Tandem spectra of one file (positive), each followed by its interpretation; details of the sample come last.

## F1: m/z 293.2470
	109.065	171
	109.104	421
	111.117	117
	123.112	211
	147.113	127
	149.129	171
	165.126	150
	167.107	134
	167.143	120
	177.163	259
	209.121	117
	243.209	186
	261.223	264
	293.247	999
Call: Composition C19H33O2+; not identified further. It comes off at 412 s.

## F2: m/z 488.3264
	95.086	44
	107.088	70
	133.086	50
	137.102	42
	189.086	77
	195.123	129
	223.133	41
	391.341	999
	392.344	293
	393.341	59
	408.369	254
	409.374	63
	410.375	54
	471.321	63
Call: [M+NH4]+ of C22H46O8S; a weak lead is CCCCCCCCCCCCCCOCCOCCOCCOCCOS(=O)(=O)O or something close to it. Class: Organic sulfuric acids and derivatives. Estimated probability 0.58. It comes off at 413 s.
Structure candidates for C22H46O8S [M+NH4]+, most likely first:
- CCCCCCCCCCCCCCOCCOCCOCCOCCOS(=O)(=O)O, p=58%
- other, p=42%

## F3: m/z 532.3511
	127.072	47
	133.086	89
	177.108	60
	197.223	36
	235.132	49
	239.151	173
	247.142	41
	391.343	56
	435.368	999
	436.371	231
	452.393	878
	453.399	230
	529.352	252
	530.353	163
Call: Ion C24H54NO9S+, likely [M+NH4]+ of C24H50O9S; structure open. It comes off at 415 s.

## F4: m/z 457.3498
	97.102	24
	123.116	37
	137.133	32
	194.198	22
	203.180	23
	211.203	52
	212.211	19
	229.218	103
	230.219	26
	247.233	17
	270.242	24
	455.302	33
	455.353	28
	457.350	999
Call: Tentative composition C24H50NaO6+. Another ion of the same compound would help confirm this. It comes off at 417 s.

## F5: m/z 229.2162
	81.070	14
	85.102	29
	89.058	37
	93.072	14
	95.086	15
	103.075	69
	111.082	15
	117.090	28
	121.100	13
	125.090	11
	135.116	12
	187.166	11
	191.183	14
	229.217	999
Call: Probably FA 14:0, C14H28O2, as [M+H]+. A better scan would help confirm this. Estimated probability 0.73. It comes off at 418 s.

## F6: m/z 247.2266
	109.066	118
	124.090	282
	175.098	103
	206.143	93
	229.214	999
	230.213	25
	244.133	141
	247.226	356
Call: Tentative composition C14H31O3+. A better scan would help confirm this. Estimated probability 0.87. It comes off at 419 s.

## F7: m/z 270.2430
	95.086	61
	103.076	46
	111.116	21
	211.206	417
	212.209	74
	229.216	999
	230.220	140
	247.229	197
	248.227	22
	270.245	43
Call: Peaks explained: 229.216 C14H29O2+, 211.206 C14H27O+, 103.076 C5H11O2+, 95.086 C7H11+. Tentative composition C16H32NO2+. Estimated probability 0.84. It comes off at 421 s.

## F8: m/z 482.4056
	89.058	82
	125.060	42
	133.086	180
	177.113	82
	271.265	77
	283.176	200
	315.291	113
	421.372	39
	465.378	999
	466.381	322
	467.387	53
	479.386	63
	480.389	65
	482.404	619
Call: Ion C25H56NO7+, likely [M+NH4]+ of C25H52O7; structure open. Class: Organooxygen compounds. Estimated probability 0.85. It comes off at 422 s.
Structure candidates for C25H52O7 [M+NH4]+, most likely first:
- CCCCCCCCCCCCCOCCOCCOCCOCCOCCOCCO, p=33%
- CC(C)CCCCCCCCCCOCCOCCOCCOCCOCCOCCO, p=15%
- other, p=52%

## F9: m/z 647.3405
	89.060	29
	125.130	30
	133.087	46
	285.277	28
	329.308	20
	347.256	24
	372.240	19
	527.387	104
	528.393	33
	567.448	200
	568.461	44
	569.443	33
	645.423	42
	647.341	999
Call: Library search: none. Formula: undetermined. Fragments with one fitting formula: 89.060 C4H9O2+. It comes off at 425 s.

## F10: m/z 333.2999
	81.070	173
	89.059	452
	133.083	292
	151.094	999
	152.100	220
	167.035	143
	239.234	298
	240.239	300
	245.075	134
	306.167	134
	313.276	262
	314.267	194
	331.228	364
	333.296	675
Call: Ion C19H41O4+, likely [M+H]+ of C19H40O4; structure open. Some main peaks are unassigned, so the spectrum may be mixed. It comes off at 425 s.

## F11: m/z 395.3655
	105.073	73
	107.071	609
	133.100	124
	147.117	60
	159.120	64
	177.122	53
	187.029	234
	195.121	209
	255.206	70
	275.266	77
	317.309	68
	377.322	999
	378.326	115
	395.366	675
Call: Tentative composition C29H47+. A better scan would help confirm this. Some main peaks are unassigned, so the spectrum may be mixed. It comes off at 425 s.

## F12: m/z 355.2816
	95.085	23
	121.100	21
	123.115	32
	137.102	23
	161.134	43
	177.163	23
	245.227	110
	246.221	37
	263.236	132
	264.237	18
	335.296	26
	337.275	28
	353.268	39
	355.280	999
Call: Ion C19H40NaO4+, likely [M+Na]+ of C19H40O4; structure open. Another ion of the same compound would help confirm this. Estimated probability 0.76. It comes off at 426 s.

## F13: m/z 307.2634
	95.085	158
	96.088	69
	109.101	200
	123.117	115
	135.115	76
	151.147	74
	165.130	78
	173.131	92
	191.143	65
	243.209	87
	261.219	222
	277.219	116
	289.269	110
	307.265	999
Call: A weak lead: FA 18:3 ethyl ester, C20H34O2, [M+H]+. It comes off at 426 s.

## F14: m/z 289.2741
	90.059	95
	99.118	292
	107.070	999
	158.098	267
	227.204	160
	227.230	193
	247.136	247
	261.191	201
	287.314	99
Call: Composition C17H37O3+; not identified further. A better scan would help confirm this. It comes off at 427 s.

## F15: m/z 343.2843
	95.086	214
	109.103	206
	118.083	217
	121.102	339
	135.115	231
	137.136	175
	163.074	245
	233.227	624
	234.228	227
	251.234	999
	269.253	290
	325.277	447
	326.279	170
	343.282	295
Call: Composition C20H39O4+; not identified further. A better scan would help confirm this. Some main peaks are unassigned, so the spectrum may be mixed. It comes off at 427 s.

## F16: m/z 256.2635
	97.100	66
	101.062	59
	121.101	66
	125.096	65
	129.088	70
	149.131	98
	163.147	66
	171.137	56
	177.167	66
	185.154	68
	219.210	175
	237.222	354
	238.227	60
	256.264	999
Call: Tentative composition C16H34NO+. A better scan would help confirm this. It comes off at 428 s.

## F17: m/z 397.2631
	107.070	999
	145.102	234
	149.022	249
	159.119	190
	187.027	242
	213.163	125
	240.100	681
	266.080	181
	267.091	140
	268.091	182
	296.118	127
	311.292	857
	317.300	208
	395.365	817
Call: Tentative composition C19H41O6S+. A better scan would help confirm this. Some main peaks are unassigned, so the spectrum may be mixed. It comes off at 428 s.

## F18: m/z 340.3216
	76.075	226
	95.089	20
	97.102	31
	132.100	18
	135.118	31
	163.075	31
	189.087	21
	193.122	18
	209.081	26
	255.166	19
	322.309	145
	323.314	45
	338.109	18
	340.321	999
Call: A weak lead: FA 18:1 amide of isopropanolamine, C21H41NO2, [M+H]+. Estimated probability 0.67. It comes off at 429 s.

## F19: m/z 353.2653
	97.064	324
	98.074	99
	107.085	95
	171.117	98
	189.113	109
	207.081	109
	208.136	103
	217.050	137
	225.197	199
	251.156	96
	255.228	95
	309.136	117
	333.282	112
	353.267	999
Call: Composition C19H38NaO4+; not identified further. Another ion of the same compound would help confirm this. It comes off at 430 s.

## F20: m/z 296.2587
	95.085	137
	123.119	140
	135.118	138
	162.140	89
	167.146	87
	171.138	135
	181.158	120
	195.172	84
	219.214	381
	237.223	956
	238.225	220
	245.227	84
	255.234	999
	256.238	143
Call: Tentative composition C18H34NO2+. A better scan would help confirm this. It comes off at 431 s.

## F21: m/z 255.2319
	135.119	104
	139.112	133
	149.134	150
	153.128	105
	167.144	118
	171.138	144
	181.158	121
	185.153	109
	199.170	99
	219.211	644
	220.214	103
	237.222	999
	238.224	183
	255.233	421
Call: Probably FA 16:1, C16H30O2, as [M+H]+. Estimated probability 0.80. It comes off at 432 s.

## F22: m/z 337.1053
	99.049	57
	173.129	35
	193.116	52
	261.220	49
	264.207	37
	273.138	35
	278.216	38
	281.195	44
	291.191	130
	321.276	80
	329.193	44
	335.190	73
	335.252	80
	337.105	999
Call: Tentative composition C18H18NaO5+. Another ion of the same compound would help confirm this. It comes off at 432 s.

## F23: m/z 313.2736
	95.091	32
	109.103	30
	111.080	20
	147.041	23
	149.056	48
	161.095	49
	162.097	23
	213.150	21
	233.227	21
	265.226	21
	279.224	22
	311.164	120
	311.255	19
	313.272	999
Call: Tentative composition C19H37O3+. A better scan would help confirm this. It comes off at 434 s.

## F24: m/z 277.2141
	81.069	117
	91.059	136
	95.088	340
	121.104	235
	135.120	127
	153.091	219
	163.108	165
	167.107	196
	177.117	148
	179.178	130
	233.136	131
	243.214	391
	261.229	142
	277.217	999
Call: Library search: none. Formula: undetermined. It comes off at 434 s.

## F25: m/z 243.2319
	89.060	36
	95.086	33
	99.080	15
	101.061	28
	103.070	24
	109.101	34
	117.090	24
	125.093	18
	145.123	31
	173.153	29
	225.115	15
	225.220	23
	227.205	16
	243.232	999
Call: Peaks explained: 109.101 C8H13+, 95.086 C7H11+. Ion C15H31O2+, likely [M+H]+ of C15H30O2; structure open. Estimated probability 0.86. It comes off at 435 s.
Structure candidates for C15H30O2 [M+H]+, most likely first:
- Methyl tetradecanoate, CCCCCCCCCCCCCC(=O)OC, p=46%
- Tridecyl acetate, CCCCCCCCCCCCCOC(C)=O, p=4%
- 2-Methylbutyl decanoate, CCCCCCCCCC(=O)OCC(C)CC, p=4%
- other, p=46%

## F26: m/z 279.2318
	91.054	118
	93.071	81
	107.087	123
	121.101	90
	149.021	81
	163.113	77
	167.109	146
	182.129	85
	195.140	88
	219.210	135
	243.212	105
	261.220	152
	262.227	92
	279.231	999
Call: Composition C18H31O2+; not identified further. It comes off at 435 s.

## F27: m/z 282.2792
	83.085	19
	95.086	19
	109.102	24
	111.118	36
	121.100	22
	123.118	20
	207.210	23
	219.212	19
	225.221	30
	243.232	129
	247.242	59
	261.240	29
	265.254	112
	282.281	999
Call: Main product ions: 265.254 C18H33O+, 247.242 C18H31+, 225.221 C15H29O+, 207.210 C15H27+, 109.102 C8H13+, 83.085 C6H11+. Composition C18H36NO+; not identified further. Estimated probability 0.99. It comes off at 436 s.

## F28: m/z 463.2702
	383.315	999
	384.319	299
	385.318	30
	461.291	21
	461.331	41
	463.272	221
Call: [M+Na]+ of C21H44O7S; a weak lead is 2-[2-(2-pentadecoxyethoxy)ethoxy]ethyl hydrogen sulfate, CCCCCCCCCCCCCCCOCCOCCOCCOS(=O)(=O)O or something close to it. Class: Organic sulfuric acids and derivatives. Estimated probability 0.70. It comes off at 437 s.
Structure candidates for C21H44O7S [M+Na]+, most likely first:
- 2-[2-(2-pentadecoxyethoxy)ethoxy]ethyl hydrogen sulfate, CCCCCCCCCCCCCCCOCCOCCOCCOS(=O)(=O)O, p=70%
- other, p=30%

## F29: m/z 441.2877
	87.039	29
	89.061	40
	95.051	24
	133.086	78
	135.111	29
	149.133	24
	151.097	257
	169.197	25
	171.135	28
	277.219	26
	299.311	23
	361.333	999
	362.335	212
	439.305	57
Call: Ion C21H45O7S+, likely [M+H]+ of C21H44O7S; structure open. A better scan would help confirm this. Estimated probability 0.70. It comes off at 437 s.
Structure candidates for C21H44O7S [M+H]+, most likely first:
- 2-[2-(2-pentadecoxyethoxy)ethoxy]ethyl hydrogen sulfate, CCCCCCCCCCCCCCCOCCOCCOCCOS(=O)(=O)O, p=27%
- CCCCCCC(CCCC)COCCOCCOCCOCCCS(=O)(=O)O, p=9%
- other, p=64%

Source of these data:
Organism: Homo sapiens
Instrument: maXis
Preparation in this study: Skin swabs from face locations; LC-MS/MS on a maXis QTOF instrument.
Material: facial skin swab
Time: day 1, 8 hours after first use
Treatment: Colgate facial cleanser
Project: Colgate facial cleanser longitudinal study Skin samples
Tags: Facial cleanser, skin, temporal
